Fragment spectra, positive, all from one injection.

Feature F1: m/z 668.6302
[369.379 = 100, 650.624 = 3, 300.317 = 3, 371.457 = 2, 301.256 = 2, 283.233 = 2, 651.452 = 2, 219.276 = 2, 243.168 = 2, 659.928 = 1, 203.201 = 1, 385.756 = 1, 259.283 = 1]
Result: Best ion formula, uncertain: C45H82NO2+. This scan alone may not settle the call. Some main peaks are unassigned, so the spectrum may be mixed. Retention 28.6 min.

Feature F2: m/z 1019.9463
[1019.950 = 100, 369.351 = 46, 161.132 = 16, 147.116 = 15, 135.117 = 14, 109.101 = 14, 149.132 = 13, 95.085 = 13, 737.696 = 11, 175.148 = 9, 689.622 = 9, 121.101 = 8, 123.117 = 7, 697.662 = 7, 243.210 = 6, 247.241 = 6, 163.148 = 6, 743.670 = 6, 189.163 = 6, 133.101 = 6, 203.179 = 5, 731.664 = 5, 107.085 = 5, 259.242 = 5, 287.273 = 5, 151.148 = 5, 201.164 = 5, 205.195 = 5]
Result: Ion C72H123O2+, likely [M+H]+ of C72H122O2; structure open. This scan alone may not settle the call. (p = 0.71). Retention 28.6 min.
Possible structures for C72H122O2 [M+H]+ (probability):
- CC(C)CCCC(C)C1CCC2C3CC=C4CC(CCCCCCCCC=CCCCCCCCC(=O)OC5CCC6(C)C(=CCC7C6CCC6(C)C(C(C)CCCC(C)C)CCC76)C5)CCC4(C)C3CCC12C (0.25)
- not listed (0.75)
Fragment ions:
- 95.085 C7H11+
- 107.085 C8H11+
- 109.101 C8H13+
- 121.101 C9H13+
- 123.117 C9H15+
- 133.101 C10H13+
- 135.117 C10H15+
- 147.116 C11H15+
- 149.132 C11H17+
- 151.148 C11H19+
- 161.132 C12H17+
- 163.148 C12H19+
- 175.148 C13H19+
- 189.163 C14H21+
- 201.164 C15H21+
- 203.179 C15H23+
- 205.195 C15H25+
- 243.210 C18H27+
- 247.241 C18H31+
- 259.242 C19H31+
- 287.273 C21H35+
- 369.351 C27H45+
- 689.622 C48H81O2+
- 697.662 C51H85+
- 731.664 C51H87O2+
- 737.696 C54H89+
- 743.670 C52H87O2+
- 1019.950 C72H123O2+ (precursor)

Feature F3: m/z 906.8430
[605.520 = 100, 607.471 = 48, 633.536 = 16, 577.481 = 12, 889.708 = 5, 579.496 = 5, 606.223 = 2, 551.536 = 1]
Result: Best ion formula, uncertain: C57H112NO6+. Some main peaks are unassigned, so the spectrum may be mixed. Retention 28.7 min.

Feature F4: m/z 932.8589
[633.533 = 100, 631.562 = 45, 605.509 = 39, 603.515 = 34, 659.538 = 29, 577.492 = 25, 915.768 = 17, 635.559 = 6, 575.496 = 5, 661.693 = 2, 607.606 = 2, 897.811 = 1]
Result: Best ion formula, uncertain: C59H114NO6+. (p = 0.70). Retention 28.7 min.
Fragment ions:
- 631.562 C41H75O4+
- 633.533 C39H71NO5+•
- 635.559 C40H75O5+

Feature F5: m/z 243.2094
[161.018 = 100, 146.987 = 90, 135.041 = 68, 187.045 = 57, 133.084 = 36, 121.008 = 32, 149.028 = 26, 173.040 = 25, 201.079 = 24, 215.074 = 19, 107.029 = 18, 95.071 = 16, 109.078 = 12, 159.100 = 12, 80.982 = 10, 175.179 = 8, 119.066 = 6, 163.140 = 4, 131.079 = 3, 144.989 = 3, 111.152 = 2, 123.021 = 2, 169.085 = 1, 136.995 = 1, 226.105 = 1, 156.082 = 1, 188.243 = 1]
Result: Composition C18H27+; not identified further. This scan alone may not settle the call. Some main peaks are unassigned, so the spectrum may be mixed. Retention 28.7 min.

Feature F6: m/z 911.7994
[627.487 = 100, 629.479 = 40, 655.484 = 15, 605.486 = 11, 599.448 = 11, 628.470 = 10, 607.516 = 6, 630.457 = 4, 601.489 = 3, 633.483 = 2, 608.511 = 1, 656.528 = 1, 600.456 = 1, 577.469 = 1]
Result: Composition C57H108NaO6+; not identified further. This ion alone may not settle the call. Retention 28.8 min.

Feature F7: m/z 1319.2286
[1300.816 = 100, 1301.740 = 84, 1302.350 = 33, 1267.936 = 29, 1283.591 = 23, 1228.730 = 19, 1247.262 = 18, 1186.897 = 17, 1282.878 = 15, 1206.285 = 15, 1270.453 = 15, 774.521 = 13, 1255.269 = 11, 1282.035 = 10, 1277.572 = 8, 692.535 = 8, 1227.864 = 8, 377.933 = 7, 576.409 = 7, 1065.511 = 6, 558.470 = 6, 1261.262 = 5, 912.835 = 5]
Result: Composition C90H160NO4+; not identified further. This ion alone may not settle the call. Retention 28.8 min.

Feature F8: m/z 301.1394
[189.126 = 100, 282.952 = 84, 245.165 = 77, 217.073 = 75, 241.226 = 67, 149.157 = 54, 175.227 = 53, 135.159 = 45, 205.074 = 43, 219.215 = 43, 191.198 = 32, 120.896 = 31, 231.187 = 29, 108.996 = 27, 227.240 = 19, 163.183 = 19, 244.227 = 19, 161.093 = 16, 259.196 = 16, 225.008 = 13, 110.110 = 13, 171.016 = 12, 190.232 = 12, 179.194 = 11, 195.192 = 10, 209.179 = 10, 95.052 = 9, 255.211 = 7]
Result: Best ion formula, uncertain: C16H22NaO4+. This scan alone may not settle the call. Retention 28.9 min.

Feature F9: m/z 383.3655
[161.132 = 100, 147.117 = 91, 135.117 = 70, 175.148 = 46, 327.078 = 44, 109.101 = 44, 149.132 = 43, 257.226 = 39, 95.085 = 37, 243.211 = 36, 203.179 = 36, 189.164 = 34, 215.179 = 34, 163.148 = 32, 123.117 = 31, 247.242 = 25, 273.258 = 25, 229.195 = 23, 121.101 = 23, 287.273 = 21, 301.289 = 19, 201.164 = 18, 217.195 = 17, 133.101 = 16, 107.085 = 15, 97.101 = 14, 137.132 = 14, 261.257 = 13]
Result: Formula candidates: C28H47+ 0.82. Assuming C28H47+: assigned ions: 301.289 C22H37+, 287.273 C21H35+, 273.258 C20H33+, 261.257 C19H33+, 257.226 C19H29+, 247.242 C18H31+, 243.211 C18H27+, 229.195 C17H25+, 217.195 C16H25+, 215.179 C16H23+, 203.179 C15H23+, 201.164 C15H21+, 189.164 C14H21+, 175.148 C13H19+, 163.148 C12H19+, 161.132 C12H17+, 149.132 C11H17+, 147.117 C11H15+, 137.132 C10H17+, 135.117 C10H15+, 133.101 C10H13+, 123.117 C9H15+, 121.101 C9H13+, 109.101 C8H13+, 107.085 C8H11+, 97.101 C7H13+, 95.085 C7H11+. Retention 28.9 min.

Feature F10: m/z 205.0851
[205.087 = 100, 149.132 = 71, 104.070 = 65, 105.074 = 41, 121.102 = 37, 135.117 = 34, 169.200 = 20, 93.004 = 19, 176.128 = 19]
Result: Composition C12H13O3+; not identified further. This scan alone may not settle the call. Retention 29.0 min.

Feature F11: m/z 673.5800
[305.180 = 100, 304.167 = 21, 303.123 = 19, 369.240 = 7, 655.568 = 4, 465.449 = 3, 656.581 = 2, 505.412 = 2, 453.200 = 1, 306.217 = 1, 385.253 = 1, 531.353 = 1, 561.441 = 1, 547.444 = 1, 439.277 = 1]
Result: Best ion formula, uncertain: C45H76NaO2+. The selected precursor is its M+2 isotope peak. Retention 29.0 min.

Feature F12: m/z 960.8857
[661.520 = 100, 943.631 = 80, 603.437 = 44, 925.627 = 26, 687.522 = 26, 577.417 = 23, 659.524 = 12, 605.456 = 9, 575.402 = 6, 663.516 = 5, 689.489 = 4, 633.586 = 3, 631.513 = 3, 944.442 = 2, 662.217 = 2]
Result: Best ion formula, uncertain: C61H118NO6+. Some main peaks are unassigned, so the spectrum may be mixed. Retention 29.2 min.

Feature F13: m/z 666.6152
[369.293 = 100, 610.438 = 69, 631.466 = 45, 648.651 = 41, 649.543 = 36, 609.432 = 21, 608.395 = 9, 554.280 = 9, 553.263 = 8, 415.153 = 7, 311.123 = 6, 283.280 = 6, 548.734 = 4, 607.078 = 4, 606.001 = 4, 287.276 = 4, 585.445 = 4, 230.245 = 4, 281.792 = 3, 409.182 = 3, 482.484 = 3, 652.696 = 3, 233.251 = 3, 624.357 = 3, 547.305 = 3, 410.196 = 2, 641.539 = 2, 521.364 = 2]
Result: Best ion formula, uncertain: C45H80NO2+. This scan alone may not settle the call. Some main peaks are unassigned, so the spectrum may be mixed. Retention 29.2 min.

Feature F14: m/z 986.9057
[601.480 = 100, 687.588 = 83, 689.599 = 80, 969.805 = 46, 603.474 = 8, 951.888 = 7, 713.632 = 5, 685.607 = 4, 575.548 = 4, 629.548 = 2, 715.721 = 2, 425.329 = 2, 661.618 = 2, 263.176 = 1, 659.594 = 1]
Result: Composition C63H120NO6+; not identified further. Retention 29.3 min.

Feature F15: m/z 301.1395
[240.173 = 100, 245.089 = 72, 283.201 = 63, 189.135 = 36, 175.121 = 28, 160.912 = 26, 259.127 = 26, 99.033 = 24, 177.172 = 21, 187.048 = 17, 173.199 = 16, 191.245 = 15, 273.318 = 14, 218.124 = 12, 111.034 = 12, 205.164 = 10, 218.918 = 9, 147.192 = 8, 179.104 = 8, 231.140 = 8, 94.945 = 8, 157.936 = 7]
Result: Best ion formula, uncertain: C16H22NaO4+. This scan alone may not settle the call. Retention 29.3 min.

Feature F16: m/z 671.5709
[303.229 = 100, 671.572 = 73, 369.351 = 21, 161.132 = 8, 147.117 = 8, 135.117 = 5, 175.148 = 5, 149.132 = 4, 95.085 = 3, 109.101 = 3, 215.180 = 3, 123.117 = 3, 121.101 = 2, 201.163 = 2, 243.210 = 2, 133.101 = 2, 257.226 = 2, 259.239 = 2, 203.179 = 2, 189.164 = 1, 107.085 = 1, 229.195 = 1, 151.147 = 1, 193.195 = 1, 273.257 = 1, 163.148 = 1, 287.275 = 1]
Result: A weak lead: CE 18:2, C45H76O2, [M+Na]+. (p = 0.58). Retention 29.3 min.
Fragment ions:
- 135.117 C10H15+
- 147.117 C11H15+
- 149.132 C11H17+
- 161.132 C12H17+
- 175.148 C13H19+
- 303.229 C18H32NaO2+
- 369.351 C27H45+
- 671.572 C45H76NaO2+ (precursor)

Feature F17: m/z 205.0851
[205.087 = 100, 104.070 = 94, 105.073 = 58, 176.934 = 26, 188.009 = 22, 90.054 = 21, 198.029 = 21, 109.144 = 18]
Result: Best ion formula, uncertain: C12H13O3+. This scan alone may not settle the call. Retention 29.6 min.

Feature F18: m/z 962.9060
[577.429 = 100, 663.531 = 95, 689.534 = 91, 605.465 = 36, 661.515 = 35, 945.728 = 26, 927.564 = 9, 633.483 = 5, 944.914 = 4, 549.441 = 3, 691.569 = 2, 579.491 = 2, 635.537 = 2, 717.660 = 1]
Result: Best ion formula, uncertain: C61H120NO6+. This scan alone may not settle the call. Some main peaks are unassigned, so the spectrum may be mixed. Retention 29.7 min.

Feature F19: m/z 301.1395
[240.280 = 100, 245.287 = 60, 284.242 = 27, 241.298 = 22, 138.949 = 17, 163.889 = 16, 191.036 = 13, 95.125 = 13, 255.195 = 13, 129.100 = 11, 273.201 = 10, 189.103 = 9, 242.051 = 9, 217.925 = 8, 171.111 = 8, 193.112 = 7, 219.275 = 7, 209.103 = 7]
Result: Best ion formula, uncertain: C16H22NaO4+. This scan alone may not settle the call. Retention 29.8 min.

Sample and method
Sample origin: Homo sapiens
Acquired on: LTQ Velos ETD
Method: LC-MS/MS lipidomics, positive mode
Clinical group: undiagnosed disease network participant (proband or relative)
Material: blood plasma
Study: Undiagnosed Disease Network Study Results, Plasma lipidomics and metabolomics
